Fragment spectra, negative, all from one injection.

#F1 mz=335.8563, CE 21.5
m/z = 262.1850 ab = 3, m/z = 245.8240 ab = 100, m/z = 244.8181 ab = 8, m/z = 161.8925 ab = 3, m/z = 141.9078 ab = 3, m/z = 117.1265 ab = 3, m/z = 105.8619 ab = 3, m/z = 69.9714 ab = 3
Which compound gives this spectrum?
Likely inorganic or metal-containing ion. This scan alone may not settle the call. Estimated probability 0.78. Retention 627 s.

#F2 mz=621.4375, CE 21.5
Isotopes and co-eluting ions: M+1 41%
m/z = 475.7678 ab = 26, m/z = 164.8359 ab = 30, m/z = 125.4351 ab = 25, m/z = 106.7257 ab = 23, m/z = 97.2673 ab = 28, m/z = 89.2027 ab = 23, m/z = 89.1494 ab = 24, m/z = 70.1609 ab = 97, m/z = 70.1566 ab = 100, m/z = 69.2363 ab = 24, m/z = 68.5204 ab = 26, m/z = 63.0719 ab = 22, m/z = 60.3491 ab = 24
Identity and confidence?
Tentative composition C36H61O8-. Some main peaks are unassigned, so the spectrum may be mixed. Retention 630 s.

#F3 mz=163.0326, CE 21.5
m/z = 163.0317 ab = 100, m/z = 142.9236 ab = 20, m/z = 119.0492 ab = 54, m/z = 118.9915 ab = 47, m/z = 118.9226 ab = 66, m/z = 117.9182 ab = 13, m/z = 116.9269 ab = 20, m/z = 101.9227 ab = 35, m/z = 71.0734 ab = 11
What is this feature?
Likely inorganic or metal-containing ion. Estimated probability 0.80. The spectrum may be mixed. Retention 632 s.

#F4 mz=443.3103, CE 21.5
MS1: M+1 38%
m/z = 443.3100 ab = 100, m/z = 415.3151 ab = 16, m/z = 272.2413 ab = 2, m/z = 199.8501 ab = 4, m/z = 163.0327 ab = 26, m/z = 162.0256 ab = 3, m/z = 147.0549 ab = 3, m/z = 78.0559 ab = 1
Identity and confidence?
Precursor loses CO to 415.3151. Formula: undetermined. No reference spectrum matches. Retention 647 s.

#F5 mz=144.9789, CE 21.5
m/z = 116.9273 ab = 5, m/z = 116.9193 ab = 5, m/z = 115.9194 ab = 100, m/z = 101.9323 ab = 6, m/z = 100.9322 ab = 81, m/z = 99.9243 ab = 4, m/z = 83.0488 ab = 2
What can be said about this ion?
Likely inorganic or metal-containing ion. Estimated probability 0.80. The spectrum may be mixed. Retention 660 s.

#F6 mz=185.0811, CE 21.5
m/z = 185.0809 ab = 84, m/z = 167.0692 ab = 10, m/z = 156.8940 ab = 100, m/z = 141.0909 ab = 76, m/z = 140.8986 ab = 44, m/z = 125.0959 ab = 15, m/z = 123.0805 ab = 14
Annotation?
Precursor loses H2O to 167.0692, CO2 to 141.0909. Formula: undetermined. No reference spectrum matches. Retention 687 s.

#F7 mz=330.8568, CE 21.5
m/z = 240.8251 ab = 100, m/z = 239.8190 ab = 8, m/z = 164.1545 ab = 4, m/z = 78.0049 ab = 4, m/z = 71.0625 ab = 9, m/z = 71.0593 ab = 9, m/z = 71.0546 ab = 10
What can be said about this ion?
Likely inorganic or metal-containing ion. Estimated probability 0.80. Retention 695 s.

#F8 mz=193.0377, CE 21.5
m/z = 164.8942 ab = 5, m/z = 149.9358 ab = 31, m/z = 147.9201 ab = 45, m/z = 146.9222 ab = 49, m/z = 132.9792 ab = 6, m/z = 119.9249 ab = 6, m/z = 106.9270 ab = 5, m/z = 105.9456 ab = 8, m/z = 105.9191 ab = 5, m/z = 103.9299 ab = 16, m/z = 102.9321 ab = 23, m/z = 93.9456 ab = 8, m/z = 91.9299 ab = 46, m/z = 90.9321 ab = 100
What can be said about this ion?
Likely inorganic or metal-containing ion. Estimated probability 0.80. The spectrum may be mixed. Retention 710 s.

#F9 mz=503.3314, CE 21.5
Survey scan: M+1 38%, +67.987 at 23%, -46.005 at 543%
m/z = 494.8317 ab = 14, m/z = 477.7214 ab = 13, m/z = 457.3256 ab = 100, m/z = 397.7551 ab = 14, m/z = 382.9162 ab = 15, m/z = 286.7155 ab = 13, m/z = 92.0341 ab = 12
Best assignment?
Precursor loses CH2O2 to 457.3256. Tentative formulas, best first: C29H47N2O3S- 0.14. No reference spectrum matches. Retention 712 s.

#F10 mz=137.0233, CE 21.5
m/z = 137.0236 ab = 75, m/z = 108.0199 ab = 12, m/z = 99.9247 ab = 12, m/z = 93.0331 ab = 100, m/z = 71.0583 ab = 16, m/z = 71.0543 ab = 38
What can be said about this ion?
Precursor loses CO2 to 93.0331. Formula: undetermined. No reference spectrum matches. The spectrum may be mixed. Retention 739 s.

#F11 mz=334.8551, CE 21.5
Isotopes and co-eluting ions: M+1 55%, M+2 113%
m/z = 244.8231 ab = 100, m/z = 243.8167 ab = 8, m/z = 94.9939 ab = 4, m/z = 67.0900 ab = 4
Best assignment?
Likely inorganic or metal-containing ion. Estimated probability 0.65. Retention 779 s.

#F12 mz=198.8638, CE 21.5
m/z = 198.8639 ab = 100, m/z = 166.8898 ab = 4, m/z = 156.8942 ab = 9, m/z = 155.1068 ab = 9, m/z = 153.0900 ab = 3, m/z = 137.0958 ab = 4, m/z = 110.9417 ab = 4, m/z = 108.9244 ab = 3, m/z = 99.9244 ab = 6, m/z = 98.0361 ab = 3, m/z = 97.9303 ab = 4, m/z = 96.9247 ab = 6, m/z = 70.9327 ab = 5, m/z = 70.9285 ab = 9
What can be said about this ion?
Likely inorganic or metal-containing ion. Estimated probability 0.80. The spectrum may be mixed. Retention 779 s.

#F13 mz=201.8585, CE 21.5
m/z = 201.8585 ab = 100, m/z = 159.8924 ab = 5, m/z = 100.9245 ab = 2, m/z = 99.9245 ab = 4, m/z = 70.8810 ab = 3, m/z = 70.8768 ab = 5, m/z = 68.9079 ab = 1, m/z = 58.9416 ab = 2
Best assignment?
Likely inorganic or metal-containing ion. Estimated probability 0.80. Retention 781 s.

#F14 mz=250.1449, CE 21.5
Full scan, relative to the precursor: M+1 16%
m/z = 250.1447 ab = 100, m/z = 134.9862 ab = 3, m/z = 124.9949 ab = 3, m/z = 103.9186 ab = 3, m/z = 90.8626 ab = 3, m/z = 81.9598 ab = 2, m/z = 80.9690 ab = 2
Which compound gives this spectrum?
Likely inorganic or metal-containing ion. This scan alone may not settle the call. Estimated probability 0.78. Retention 806 s.

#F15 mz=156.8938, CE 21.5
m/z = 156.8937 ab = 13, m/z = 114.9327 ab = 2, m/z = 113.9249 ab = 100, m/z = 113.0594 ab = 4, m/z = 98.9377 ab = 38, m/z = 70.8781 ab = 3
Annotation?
Likely inorganic or metal-containing ion. Estimated probability 0.80. The spectrum may be mixed. Retention 808 s.

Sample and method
Source: Solanum lycopersicum
MS platform: Thermo Q Exactive Plus Orbitrap
Sample metadata: material: roots; treatment: control (no waterlogging); method: C30 reversed phase, negative mode; extract: isopropanol/chloroform/methanol lipid extraction; strain: Moneymaker; chromatography: Reversed phase; Thermo Accucore C30 (150 x 2.1mm,2.6um)
Project: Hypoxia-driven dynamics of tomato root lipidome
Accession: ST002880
